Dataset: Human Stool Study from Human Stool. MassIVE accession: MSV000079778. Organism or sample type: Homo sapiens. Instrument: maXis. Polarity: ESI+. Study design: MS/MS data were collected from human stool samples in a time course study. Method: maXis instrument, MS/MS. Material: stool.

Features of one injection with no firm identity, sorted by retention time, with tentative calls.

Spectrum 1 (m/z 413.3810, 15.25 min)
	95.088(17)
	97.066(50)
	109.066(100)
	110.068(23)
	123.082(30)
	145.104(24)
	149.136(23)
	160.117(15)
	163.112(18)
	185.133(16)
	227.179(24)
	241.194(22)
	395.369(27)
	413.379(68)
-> Ion formula probably C29H49O+. A better scan would help confirm this.
Peak assignments: 97.066 C6H9O+; 109.066 C7H9O+; 123.082 C8H11O+; 163.112 C11H15O+; 185.133 C14H17+; 227.179 C17H23+; 241.194 C18H25+; 395.369 C29H47+ (loss of H2O); 413.379 C29H49O+ (precursor)

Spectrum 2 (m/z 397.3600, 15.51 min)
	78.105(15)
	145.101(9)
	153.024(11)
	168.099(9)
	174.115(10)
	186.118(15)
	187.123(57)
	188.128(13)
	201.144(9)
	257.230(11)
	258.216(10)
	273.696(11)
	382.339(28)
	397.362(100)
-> Formula candidates: C27H45N2+ (42% of fragment height). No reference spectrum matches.

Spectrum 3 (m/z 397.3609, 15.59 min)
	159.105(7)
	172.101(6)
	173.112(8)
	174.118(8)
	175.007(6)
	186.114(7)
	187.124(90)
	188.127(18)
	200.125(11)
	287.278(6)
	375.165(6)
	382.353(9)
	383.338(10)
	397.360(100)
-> Formula candidates: C27H45N2+ (42% of fragment height). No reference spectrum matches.

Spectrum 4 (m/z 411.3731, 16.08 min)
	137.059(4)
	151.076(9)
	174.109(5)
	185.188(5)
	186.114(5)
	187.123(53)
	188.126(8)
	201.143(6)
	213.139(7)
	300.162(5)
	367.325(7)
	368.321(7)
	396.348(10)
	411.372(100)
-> Formula candidates: C28H47N2+ (52% of fragment height). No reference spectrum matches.

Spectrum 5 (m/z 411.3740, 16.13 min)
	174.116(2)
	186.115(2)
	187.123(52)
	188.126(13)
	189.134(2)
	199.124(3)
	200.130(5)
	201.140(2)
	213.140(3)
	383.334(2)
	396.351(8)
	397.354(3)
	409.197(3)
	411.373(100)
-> Formula candidates: C28H47N2+ (53% of fragment height). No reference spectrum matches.

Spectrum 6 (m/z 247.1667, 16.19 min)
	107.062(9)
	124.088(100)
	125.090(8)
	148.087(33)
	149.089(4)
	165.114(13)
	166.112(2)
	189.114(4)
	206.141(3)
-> Ion formula probably C12H19N6+.
Peak assignments: 107.062 C6H7N2+; 124.088 C6H10N3+; 148.087 C8H10N3+ (loss of C4H9N3); 165.114 C8H13N4+ (loss of C4H6N2); 189.114 C10H13N4+ (loss of C2H6N2)

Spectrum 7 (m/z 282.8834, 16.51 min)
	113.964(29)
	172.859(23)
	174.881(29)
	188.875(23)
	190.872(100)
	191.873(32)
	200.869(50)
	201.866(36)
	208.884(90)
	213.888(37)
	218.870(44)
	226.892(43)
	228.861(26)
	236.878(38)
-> Likely inorganic or metal-containing ion.

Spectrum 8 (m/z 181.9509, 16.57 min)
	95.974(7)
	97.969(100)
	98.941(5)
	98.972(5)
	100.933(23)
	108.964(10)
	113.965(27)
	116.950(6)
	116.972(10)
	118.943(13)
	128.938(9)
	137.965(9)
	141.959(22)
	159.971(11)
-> Likely inorganic or metal-containing ion.

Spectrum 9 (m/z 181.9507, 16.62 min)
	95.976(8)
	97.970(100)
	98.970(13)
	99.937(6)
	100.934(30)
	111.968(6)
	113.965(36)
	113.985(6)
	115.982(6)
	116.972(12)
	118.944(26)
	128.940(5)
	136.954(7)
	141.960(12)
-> Likely inorganic or metal-containing ion.

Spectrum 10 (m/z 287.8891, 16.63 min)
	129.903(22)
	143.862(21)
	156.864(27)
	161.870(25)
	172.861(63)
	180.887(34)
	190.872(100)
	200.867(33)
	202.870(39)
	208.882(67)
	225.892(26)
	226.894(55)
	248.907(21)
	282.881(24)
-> Likely inorganic or metal-containing ion. A better scan would help confirm this.

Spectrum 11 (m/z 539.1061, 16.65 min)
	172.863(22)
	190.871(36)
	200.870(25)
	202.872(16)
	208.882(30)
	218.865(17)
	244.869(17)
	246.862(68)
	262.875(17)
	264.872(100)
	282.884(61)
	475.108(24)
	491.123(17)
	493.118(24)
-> Likely inorganic or metal-containing ion.

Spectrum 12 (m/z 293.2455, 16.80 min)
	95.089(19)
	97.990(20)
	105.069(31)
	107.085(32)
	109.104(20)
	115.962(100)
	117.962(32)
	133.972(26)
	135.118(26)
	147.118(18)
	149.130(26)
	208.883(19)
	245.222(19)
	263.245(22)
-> No formula scored well. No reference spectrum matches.

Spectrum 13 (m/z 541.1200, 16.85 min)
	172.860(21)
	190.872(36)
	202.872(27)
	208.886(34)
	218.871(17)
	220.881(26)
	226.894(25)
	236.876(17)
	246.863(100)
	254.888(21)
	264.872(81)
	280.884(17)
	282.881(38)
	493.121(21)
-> Likely inorganic or metal-containing ion.
